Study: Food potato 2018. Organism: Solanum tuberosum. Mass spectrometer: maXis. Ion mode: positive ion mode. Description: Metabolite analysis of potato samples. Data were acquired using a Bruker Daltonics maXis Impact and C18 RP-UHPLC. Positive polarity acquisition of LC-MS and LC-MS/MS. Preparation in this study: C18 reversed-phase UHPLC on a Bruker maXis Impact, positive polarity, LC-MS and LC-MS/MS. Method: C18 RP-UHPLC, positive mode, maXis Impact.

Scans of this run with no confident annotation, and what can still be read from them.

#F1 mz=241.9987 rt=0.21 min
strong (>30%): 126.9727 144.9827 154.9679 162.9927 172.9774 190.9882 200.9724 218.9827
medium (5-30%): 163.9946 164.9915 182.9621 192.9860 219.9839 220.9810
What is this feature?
Likely inorganic or metal-containing ion. Estimated probability 0.80.

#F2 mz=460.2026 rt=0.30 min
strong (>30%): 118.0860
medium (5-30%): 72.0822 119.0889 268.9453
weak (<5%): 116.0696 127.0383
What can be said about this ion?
Low-mass fragments fit 118.0860 C5H12NO2+. Formula candidates: C17H34NO13+ 0.28.

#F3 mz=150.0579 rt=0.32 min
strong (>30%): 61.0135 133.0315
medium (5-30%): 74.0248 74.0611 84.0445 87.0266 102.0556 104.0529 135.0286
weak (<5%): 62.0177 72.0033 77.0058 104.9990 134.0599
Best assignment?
Best structure, with high confidence: Methionine, CSCCC(N)C(=O)O (C5H11NO2S, [M+H]+).

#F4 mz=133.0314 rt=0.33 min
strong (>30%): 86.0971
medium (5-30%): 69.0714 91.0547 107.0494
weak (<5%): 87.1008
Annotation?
No confident match or formula.

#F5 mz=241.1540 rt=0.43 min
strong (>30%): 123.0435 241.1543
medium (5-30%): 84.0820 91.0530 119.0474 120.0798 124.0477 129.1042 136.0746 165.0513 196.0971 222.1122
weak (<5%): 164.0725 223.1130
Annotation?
The ion is C12H21N2O3+. This scan alone may not settle the call. Estimated probability 0.93.
Annotated peaks: 123.0435 = C7H7O2+ (C5H14N2O lost); 136.0746 = C8H10NO+ (C4H11NO2 lost); 196.0971 = C10H14NO3+ (C2H7N lost); 241.1543 = C12H21N2O3+ (precursor)

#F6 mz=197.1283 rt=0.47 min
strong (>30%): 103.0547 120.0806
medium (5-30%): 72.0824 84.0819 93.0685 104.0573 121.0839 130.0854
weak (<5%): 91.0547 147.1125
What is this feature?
[M+NH4]+ of C10H13NO2; a weak lead is Methyl l-phenylalaninate, COC(=O)C(N)Cc1ccccc1 or something close to it. Estimated probability 0.54.
Ranked candidates for C10H13NO2 [M+NH4]+: 0.43 Methyl l-phenylalaninate, COC(=O)C(N)Cc1ccccc1; 0.04 N-(2-hydroxy-2-phenylethyl)acetamide, CC(=O)NCC(O)c1ccccc1; 0.53 other
Annotated peaks: 91.0547 = C7H7+ (C3H10N2O2 lost); 103.0547 = C8H7+ (C2H10N2O2 lost); 130.0854 = C6H12NO2+ (C4H5N lost); 147.1125 = C6H15N2O2+ (C4H2 lost)

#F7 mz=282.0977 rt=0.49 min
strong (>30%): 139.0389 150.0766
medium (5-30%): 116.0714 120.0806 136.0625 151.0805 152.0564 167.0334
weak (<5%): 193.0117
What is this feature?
Low-mass fragments fit 116.0714 C5H10NO2+.

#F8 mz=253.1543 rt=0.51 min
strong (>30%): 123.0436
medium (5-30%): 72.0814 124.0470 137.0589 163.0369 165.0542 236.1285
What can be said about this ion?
Likely N-(4-aminobutyl)-3-(3,4-dihydroxyphenyl)propanimidic acid, NCCCCNC(=O)CCc1ccc(O)c(O)c1 (C13H20N2O3, [M+H]+). Class: Phenols. Estimated probability 0.73.
Ranked candidates for C13H20N2O3 [M+H]+: 0.73 N-(4-aminobutyl)-3-(3,4-dihydroxyphenyl)propanimidic acid, NCCCCNC(=O)CCc1ccc(O)c(O)c1; 0.27 other
Annotated peaks: 72.0814 = C4H10N+ from *CCCCN; 123.0436 = C7H7O2+ from *Cc1ccc(O)c(O)c1; 137.0589 = C8H9O2+ from *CCc1ccc(O)c(O)c1; 165.0542 = C9H9O3+ from *C(=O)CCc1ccc(O)c(O)c1; 236.1285 = C13H18NO3+ (NH3 lost)

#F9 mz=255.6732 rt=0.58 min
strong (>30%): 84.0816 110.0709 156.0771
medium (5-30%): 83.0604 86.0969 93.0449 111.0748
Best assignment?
Unassigned.

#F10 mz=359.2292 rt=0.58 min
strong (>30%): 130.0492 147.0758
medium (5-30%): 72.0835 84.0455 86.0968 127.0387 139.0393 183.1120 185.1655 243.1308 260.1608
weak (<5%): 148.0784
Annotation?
[M+H]+ of C16H30N4O5; a weak lead is Val-Ile-Gln, CCC(C)C(NC(=O)C(N)C(C)C)C(=O)NC(CCC(N)=O)C(=O)O or something close to it. Estimated probability 0.50.
Ranked candidates for C16H30N4O5 [M+H]+: 0.30 Val-Leu-Gln, CC(C)CC(NC(=O)C(N)C(C)C)C(=O)NC(CCC(N)=O)C(=O)O; 0.11 Val-Ile-Gln, CCC(C)C(NC(=O)C(N)C(C)C)C(=O)NC(CCC(N)=O)C(=O)O; 0.59 other
Annotated peaks: 86.0968 = C5H12N+; 127.0387 = C6H7O3+; 130.0492 = C5H8NO3+; 139.0393 = C7H7O3+; 147.0758 = C5H11N2O3+; 183.1120 = C9H15N2O2+ (C7H16N2O3 lost); 185.1655 = C10H21N2O+ (C6H10N2O4 lost); 260.1608 = C11H22N3O4+ (C5H9NO lost)

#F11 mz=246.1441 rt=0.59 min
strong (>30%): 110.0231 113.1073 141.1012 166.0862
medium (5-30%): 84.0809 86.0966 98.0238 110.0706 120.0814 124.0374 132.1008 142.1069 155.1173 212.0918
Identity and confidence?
[M+H]+ of C10H19N3O4; a weak lead is Asn-Leu, CC(C)CC(NC(=O)C(N)CC(N)=O)C(=O)O or something close to it. Estimated probability 0.64.
Ranked candidates for C10H19N3O4 [M+H]+: 0.64 Asn-Leu, CC(C)CC(NC(=O)C(N)CC(N)=O)C(=O)O; 0.04 Asparaginyl-Isoleucine, CCC(C)C(NC(=O)C(N)CC(N)=O)C(=O)O; 0.32 other
Annotated peaks: 84.0809 = C5H10N+ (C5H10N2O4 lost); 86.0966 = C5H12N+ (C5H8N2O4 lost); 98.0238 = C4H4NO2+ (C6H16N2O2 lost); 110.0231 = C5H4NO2+ (C5H16N2O2 lost); 110.0706 = C5H8N3+ (C5H12O4 lost); 113.1073 = C6H13N2+ (C4H7NO4 lost); 132.1008 = C6H14NO2+ (C4H6N2O2 lost); 141.1012 = C7H13N2O+ (C3H7NO3 lost); 155.1173 = C8H15N2O+ (C2H5NO3 lost); 166.0862 = C9H12NO2+ (CH8N2O2 lost)

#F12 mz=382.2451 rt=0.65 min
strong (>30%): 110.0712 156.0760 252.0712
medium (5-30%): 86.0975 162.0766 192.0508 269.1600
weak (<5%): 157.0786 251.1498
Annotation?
[M+H]+ of C18H31N5O4; a weak lead is CCC(C)C(N)C(=O)NC(C(=O)NC(Cc1cnc[nH]1)C(=O)O)C(C)CC or something close to it. Estimated probability 0.52.
Ranked candidates for C18H31N5O4 [M+H]+: 0.07 CCC(C)C(N)C(=O)NC(CC(C)C)C(=O)NC(Cc1cnc[nH]1)C(=O)O; 0.04 CCC(C)C(N)C(=O)NC(C(=O)NC(Cc1cnc[nH]1)C(=O)O)C(C)CC; 0.89 other
Annotated peaks: 86.0975 = C5H12N+; 110.0712 = C5H8N3+; 156.0760 = C6H10N3O2+; 192.0508 = C7H6N5O2+ (C11H26O2 lost); 251.1498 = C12H19N4O2+ (C6H13NO2 lost); 269.1600 = C12H21N4O3+ (C6H11NO lost)

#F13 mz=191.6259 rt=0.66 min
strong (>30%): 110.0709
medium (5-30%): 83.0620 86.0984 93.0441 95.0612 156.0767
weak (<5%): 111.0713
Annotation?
Unknown.

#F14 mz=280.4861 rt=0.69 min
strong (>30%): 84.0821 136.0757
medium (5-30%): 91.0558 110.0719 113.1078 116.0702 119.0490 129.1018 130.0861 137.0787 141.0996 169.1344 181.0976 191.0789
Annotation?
Unknown.

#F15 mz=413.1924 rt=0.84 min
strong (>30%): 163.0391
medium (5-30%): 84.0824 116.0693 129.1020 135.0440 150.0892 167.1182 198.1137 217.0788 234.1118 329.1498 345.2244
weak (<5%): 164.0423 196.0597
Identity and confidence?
Likely formula C19H28N2O8 ([M+H]+, ion C19H29N2O8+). This scan alone may not settle the call. Estimated probability 0.75.
Ranked candidates for C19H28N2O8 [M+H]+: 0.12 O=C(C=Cc1ccc(O)c(O)c1)NCCCCNCC(=O)C(O)C(O)C(O)CO (in silico); 0.88 other
Annotated peaks: 135.0440 = C8H7O2+; 163.0391 = C9H7O3+; 167.1182 = C9H15N2O+; 196.0597 = C9H10NO4+; 234.1118 = C13H16NO3+ (C6H13NO5 lost); 329.1498 = C18H21N2O4+ (CH8O4 lost)
